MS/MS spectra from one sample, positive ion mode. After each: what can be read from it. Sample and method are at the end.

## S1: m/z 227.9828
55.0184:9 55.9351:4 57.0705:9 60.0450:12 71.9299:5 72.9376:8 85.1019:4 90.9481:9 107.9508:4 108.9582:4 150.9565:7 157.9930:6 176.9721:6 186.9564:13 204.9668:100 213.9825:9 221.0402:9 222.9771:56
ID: Reads as inorganic or metal-containing ion. Observed at 0.5 min.

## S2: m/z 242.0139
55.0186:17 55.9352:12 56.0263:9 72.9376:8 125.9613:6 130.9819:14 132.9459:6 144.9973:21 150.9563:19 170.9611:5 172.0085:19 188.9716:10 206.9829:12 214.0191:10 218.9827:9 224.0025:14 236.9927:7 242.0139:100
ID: Mass differences fit H2O to 224.0025, CO to 214.0191. Formula: undetermined. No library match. Observed at 0.7 min.

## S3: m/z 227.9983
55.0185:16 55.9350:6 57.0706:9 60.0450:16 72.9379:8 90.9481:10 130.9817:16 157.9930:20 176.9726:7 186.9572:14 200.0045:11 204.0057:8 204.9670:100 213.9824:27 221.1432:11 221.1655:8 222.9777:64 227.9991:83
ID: Mass differences fit CO to 200.0045. Formula: undetermined. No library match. Observed at 0.8 min.

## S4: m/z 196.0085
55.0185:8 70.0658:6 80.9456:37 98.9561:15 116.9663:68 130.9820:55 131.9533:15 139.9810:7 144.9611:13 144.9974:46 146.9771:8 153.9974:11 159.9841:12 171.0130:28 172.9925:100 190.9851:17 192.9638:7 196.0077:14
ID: Reads as inorganic or metal-containing ion. Observed at 0.9 min.

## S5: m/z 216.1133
167.8478:3 168.9027:9 169.9692:10 171.0552:100[C10H7N2O+] 172.1510:11 173.8581:5 174.9704:3 192.9466:2 192.9638:3 216.1132:5[precursor]
ID: Likely formula C12H13N3O ([M+H]+, ion C12H14N3O+). Observed at 2.0 min.

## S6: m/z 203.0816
89.8899:2 171.0553:100[C10H7N2O+] 203.0818:54[precursor]
ID: Composition C11H11N2O2+; not identified further. This scan alone may not settle the call. Observed at 2.9 min.

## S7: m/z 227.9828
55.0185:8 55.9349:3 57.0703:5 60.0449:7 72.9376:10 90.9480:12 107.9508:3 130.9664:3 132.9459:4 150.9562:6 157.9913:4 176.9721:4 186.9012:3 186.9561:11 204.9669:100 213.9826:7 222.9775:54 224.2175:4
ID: Reads as inorganic or metal-containing ion. Observed at 3.7 min.

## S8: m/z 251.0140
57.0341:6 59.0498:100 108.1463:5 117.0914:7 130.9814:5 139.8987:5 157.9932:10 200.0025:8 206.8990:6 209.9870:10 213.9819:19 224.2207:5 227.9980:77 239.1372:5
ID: Formula: undetermined. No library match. Observed at 3.8 min.

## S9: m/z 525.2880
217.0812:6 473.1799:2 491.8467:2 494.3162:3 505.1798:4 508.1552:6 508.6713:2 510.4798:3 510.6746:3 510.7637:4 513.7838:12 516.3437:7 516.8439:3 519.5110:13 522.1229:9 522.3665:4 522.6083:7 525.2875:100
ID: Composition C22H46NaO12+; not identified further. This ion alone may not settle the call. Observed at 3.8 min.

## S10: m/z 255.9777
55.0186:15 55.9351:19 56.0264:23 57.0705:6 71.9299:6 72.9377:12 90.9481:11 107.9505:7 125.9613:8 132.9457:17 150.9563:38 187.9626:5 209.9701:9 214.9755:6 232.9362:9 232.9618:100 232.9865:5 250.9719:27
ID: Reads as inorganic or metal-containing ion. Observed at 4.8 min.

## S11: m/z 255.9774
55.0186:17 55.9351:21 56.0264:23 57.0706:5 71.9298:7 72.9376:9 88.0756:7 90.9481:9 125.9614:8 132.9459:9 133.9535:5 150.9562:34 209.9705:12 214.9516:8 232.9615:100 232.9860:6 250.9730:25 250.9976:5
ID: Reads as inorganic or metal-containing ion. Observed at 5.8 min.

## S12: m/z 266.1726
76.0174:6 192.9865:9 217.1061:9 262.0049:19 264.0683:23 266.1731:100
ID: Composition C13H25NNaO3+; not identified further. This ion alone may not settle the call. Observed at 6.8 min.

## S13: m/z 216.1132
157.0263:3 167.8414:5 168.8918:3 168.9113:6 169.9739:16 171.0552:100[C10H7N2O+] 172.1466:15 173.8433:3 173.8624:3 174.9728:2 216.1136:5[precursor]
ID: Likely formula C12H13N3O ([M+H]+, ion C12H14N3O+). Observed at 6.8 min.

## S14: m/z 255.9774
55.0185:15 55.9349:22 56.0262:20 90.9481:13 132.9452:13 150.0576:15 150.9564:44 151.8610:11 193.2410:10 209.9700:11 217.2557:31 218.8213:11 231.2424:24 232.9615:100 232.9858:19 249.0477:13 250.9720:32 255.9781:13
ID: Reads as inorganic or metal-containing ion. Observed at 6.9 min.

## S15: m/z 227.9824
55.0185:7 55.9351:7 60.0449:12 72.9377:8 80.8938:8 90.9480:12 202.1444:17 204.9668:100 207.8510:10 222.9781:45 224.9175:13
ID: Reads as inorganic or metal-containing ion. Observed at 7.1 min.

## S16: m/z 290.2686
56.0503:8[C3H6N+] 57.0705:9[C4H9+] 58.0658:9[C3H8N+] 60.0449:6[C2H6NO+] 71.0862:7[C5H11+] 74.0606:12[C3H8NO+] 88.0760:15[C4H10NO+] 118.0864:12[C5H12NO2+] 122.0813:13[C4H12NO3+] 144.9173:5 159.9980:9 241.2549:5 242.2477:63[C15H32NO+] 266.7150:5 287.8897:9 290.2687:100[precursor]
ID: Likely formula C16H35NO3 ([M+H]+, ion C16H36NO3+). Likely class: Organonitrogen compounds. Observed at 7.2 min.
Chance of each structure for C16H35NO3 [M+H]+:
- 49% N,N-bis(2-hydroxyethyl)dodecan-1-amine oxide, CCCCCCCCCCCC[N+]([O-])(CCO)CCO
- 51% not listed

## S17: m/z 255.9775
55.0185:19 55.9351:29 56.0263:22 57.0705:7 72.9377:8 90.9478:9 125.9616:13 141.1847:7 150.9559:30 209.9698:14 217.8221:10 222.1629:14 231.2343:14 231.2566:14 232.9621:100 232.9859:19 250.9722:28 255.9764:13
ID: Reads as inorganic or metal-containing ion. Observed at 8.1 min.

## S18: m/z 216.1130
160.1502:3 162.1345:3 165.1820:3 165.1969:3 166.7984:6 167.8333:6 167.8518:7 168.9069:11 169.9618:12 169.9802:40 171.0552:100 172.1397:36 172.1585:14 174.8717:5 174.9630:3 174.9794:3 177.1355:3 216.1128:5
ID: Likely formula C12H13N3O ([M+H]+, ion C12H14N3O+). Much of the strong signal is not assigned to this ion. Observed at 8.4 min.

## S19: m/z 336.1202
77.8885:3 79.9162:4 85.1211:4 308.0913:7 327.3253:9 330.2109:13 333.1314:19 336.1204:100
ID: Composition C18H19NNaO4+; not identified further. This ion alone may not settle the call. Observed at 9.1 min.

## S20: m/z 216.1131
157.0260:3 163.1488:4 164.1614:3 165.1941:2 166.8035:2 167.8473:3 167.9340:2 168.9035:19 169.9686:29 169.9866:7 171.0552:100[C10H7N2O+] 172.1337:7 172.1521:28 174.9731:4 175.9953:2 176.0995:5 216.1130:6[precursor]
ID: Likely formula C12H13N3O ([M+H]+, ion C12H14N3O+). Observed at 9.2 min.

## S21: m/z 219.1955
55.0548:39[C4H7+] 57.0706:91[C4H9+] 82.9449:42 89.0602:77 93.0706:30[C7H9+] 101.0968:30[C6H13O+] 121.1008:38[C9H13+] 167.0065:38 186.1968:40 203.1432:100 216.7643:53
ID: Likely formula C12H26O3 ([M+H]+, ion C12H27O3+). Likely class: Organooxygen compounds. Observed at 9.4 min.
Chance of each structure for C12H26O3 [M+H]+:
- 36% 1-[2-(2-butoxyethoxy)ethoxy]butane, CCCCOCCOCCOCCCC
- 64% not listed

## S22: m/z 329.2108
98.9846:4 107.0858:31[C8H11+] 160.0883:3 161.0644:5 161.0766:6 162.0621:7 162.0752:8 163.0752:100[C10H11O2+] 164.0844:8 164.0974:6 165.1276:16[C11H17O+] 227.1451:4 242.1219:3 253.1588:12[C18H21O+] 283.2030:5 303.3288:6
ID: Ion formula probably C21H29O3+. This scan alone may not settle the call. Observed at 9.6 min.

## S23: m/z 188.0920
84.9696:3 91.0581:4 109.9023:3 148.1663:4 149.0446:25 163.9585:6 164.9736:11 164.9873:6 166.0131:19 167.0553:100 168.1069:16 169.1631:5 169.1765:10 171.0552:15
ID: Reads as siloxane background ion. Observed at 9.7 min.

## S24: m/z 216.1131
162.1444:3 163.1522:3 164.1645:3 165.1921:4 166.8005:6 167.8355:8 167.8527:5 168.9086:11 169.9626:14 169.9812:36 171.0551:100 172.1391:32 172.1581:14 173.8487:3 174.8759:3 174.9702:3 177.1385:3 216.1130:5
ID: Likely formula C12H13N3O ([M+H]+, ion C12H14N3O+). Much of the strong signal is not assigned to this ion. Observed at 9.8 min.

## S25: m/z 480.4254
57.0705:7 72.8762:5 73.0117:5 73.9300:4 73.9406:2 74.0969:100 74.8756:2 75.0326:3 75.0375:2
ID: Formula: undetermined. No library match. Observed at 10.4 min.

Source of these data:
Acquired on: Q Exactive HF
Run type: blank
Project: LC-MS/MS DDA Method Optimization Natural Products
